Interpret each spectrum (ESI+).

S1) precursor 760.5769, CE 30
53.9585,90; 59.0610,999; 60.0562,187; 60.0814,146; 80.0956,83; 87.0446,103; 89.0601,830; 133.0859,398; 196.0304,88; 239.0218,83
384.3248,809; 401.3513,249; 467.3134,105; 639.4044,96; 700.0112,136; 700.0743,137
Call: Peaks explained: 133.0859 C6H13O3+, 89.0601 C4H9O2+, 87.0446 C4H7O2+. Best ion formula, uncertain: C38H82NO13+. Confidence 0.64. The spectrum may be mixed. RT = 7.8 min

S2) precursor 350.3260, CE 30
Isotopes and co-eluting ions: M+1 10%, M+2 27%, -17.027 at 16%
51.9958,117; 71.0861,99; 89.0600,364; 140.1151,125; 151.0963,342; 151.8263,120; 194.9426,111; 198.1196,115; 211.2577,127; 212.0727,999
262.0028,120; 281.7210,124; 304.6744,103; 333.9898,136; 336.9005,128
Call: Best ion formula, uncertain: C19H44NO4+. A better scan would help confirm this. Much of the strong signal is not assigned to this ion. RT = 7.8 min

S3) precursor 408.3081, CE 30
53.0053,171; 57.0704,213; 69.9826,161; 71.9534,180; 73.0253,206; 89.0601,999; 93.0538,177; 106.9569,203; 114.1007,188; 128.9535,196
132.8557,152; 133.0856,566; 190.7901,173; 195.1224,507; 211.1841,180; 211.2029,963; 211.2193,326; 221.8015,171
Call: Low-mass fragments fit 133.0856 C6H13O3+, 89.0601 C4H9O2+, 57.0704 C4H9+. Commonly read as 133.0856 (polyethylene glycol unit), 89.0601 (polyethylene glycol unit), though other structures fit. Formula: undetermined. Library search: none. The spectrum may be mixed. RT = 7.8 min

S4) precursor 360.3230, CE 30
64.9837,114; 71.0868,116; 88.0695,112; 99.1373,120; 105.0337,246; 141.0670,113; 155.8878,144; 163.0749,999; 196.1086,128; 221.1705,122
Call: Composition C22H43NNaO+; not identified further. This ion alone may not settle the call. Much of the strong signal is not assigned to this ion. The spectrum may be mixed. RT = 7.8 min

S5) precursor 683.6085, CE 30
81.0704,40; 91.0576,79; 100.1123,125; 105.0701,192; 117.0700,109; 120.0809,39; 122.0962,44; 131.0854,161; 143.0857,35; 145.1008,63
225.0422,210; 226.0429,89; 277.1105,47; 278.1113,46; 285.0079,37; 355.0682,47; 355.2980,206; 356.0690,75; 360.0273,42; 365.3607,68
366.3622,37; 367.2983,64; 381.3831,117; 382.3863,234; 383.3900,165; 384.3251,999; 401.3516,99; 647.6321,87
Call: Low-mass fragments fit 145.1008 C11H13+, 131.0854 C10H11+, 117.0700 C9H9+, 105.0701 C8H9+, 100.1123 C6H14N+. Formula: undetermined. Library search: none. The spectrum may be mixed. RT = 7.8 min

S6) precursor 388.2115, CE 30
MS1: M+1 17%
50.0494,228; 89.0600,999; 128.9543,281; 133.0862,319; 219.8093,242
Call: Best ion formula, uncertain: C22H30NO5+. A better scan would help confirm this. Confidence 0.77. RT = 7.8 min

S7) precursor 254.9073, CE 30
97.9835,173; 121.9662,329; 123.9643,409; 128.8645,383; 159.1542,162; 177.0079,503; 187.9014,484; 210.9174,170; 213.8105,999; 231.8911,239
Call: Reads as inorganic or metal-containing ion. Confidence 0.80. The spectrum may be mixed. RT = 7.8 min

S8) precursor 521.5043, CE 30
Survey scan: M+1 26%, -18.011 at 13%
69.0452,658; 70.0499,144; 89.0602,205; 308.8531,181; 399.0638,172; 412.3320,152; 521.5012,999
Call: Low-mass fragments fit 89.0602 C4H9O2+, 69.0452 C3H5N2+. Commonly read as 89.0602 (polyethylene glycol unit), though other structures fit. Ranked ion formulas (unconfirmed): C33H65N2O2+ (score 0.22, explains 44%). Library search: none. RT = 7.8 min

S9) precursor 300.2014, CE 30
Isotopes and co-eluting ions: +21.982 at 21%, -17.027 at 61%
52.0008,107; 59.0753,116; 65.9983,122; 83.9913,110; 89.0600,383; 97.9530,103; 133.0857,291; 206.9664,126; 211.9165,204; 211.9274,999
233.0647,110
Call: Low-mass fragments fit 89.0600 C4H9O2+. Commonly read as 89.0600 (polyethylene glycol unit), though other structures fit. Formula: undetermined. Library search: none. RT = 7.9 min

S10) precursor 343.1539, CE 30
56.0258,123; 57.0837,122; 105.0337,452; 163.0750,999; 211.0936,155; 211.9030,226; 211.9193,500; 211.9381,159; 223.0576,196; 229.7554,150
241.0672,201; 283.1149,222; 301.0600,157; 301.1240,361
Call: [M+H]+ of C20H22O5; best candidate, uncertain: Di(propylene glycol) dibenzoate, CC(COCC(C)OC(=O)c1ccccc1)OC(=O)c1ccccc1. Much of the strong signal is not assigned to this ion. The spectrum may be mixed. RT = 7.9 min

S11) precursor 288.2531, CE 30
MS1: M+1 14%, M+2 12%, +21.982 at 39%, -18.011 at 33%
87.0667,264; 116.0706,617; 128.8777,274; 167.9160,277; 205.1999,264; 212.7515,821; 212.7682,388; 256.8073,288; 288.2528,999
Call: Best ion formula, uncertain: C16H34NO3+. Much of the strong signal is not assigned to this ion. RT = 7.9 min

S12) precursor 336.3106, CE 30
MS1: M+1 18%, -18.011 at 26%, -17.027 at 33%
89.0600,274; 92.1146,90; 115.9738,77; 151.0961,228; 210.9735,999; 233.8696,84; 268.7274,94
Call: Best ion formula, uncertain: C18H42NO4+. A better scan would help confirm this. Much of the strong signal is not assigned to this ion. RT = 7.9 min

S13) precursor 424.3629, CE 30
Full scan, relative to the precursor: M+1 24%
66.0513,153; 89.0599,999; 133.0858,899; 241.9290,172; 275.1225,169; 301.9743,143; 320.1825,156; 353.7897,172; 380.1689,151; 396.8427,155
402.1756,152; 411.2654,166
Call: [M+NH4]+ of C22H46O6; a weak lead is Laureth-5, CCCCCCCCCCCCOCCOCCOCCOCCOCCO or something close to it. Class: Organooxygen compounds. A better scan would help confirm this. Confidence 0.65. RT = 7.9 min.
Chance of each structure for C22H46O6 [M+NH4]+: Laureth-5, CCCCCCCCCCCCOCCOCCOCCOCCOCCO: 0.65 | CCCCCCCCCCC(C)OCCOCCOCCOCCOCCO: 0.05 | other: 0.30

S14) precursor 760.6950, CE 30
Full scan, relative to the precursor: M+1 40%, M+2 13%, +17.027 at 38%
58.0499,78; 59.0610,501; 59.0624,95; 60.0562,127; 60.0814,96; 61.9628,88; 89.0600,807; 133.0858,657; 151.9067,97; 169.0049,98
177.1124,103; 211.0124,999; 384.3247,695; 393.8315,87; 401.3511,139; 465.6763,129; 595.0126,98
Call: Low-mass fragments fit 133.0858 C6H13O3+, 89.0600 C4H9O2+. Commonly read as 133.0858 (polyethylene glycol unit), 89.0600 (polyethylene glycol unit), though other structures fit. Formula: undetermined. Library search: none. RT = 7.9 min

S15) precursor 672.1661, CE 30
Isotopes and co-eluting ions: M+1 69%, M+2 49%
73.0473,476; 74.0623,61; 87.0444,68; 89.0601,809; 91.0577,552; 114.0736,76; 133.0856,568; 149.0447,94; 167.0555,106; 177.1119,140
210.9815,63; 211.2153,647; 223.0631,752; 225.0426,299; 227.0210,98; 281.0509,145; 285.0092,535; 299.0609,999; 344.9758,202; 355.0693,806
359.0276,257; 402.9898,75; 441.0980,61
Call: Low-mass fragments fit 149.0447 C5H9O5+, 133.0856 C6H13O3+, 89.0601 C4H9O2+, 87.0444 C4H7O2+. Commonly read as 133.0856 (polyethylene glycol unit), 89.0601 (polyethylene glycol unit), though other structures fit. Formula: undetermined. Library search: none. RT = 7.9 min

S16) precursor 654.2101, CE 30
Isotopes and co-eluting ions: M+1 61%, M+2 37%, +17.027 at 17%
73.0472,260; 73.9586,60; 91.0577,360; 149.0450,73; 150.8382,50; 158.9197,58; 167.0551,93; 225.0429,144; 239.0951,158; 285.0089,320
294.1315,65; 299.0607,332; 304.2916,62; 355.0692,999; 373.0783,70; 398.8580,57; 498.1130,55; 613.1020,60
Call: Reads as siloxane background ion. Confidence 0.95. RT = 7.9 min

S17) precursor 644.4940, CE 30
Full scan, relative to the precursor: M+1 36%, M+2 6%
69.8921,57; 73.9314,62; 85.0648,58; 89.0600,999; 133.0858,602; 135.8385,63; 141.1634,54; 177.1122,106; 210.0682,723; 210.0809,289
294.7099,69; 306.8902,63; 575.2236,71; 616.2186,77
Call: Peaks explained: 133.0858 C6H13O3+, 89.0600 C4H9O2+. [M+NH4]+ of C32H66O11; a weak lead is CCCCCCCCCCCCOCCOCCOCCOCCOCCOCCOCCOCCOCCOCCO or something close to it. Class: Organooxygen compounds. Confidence 0.51. RT = 7.9 min.
Chance of each structure for C32H66O11 [M+NH4]+: CCCCCCCCCCCCOCCOCCOCCOCCOCCOCCOCCOCCOCCOCCO: 0.33 | other: 0.67

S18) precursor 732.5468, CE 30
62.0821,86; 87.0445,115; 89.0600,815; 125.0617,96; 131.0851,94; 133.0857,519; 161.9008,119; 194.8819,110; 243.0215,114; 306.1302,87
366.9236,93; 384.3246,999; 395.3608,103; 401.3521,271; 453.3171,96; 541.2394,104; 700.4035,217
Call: Low-mass fragments fit 133.0857 C6H13O3+, 89.0600 C4H9O2+, 87.0445 C4H7O2+. Commonly read as 133.0857 (polyethylene glycol unit), 89.0600 (polyethylene glycol unit), though other structures fit. Formula: undetermined. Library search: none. The spectrum may be mixed. RT = 8.0 min

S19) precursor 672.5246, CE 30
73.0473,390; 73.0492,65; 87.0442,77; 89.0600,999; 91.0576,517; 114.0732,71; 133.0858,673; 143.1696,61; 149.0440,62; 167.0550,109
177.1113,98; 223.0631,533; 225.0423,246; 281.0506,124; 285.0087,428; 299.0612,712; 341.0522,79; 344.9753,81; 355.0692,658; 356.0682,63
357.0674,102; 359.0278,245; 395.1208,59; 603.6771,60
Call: Low-mass fragments fit 133.0858 C6H13O3+, 89.0600 C4H9O2+, 87.0442 C4H7O2+. Commonly read as 133.0858 (polyethylene glycol unit), 89.0600 (polyethylene glycol unit), though other structures fit. Formula: undetermined. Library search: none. The spectrum may be mixed. RT = 8.0 min

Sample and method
Mass spectrometer: Thermo Q Exactive HF-X Orbitrap
Method: reversed phase C30, polarity switching
Run type: pooled QC
Sample: sec fraction: QC Pool; material: Blood (plasma); chromatography: Reversed phase; Thermo Accucore C30 (150 x 2.1 mm, 2.6 µm); sample source: Plasma VLDL Fraction
Data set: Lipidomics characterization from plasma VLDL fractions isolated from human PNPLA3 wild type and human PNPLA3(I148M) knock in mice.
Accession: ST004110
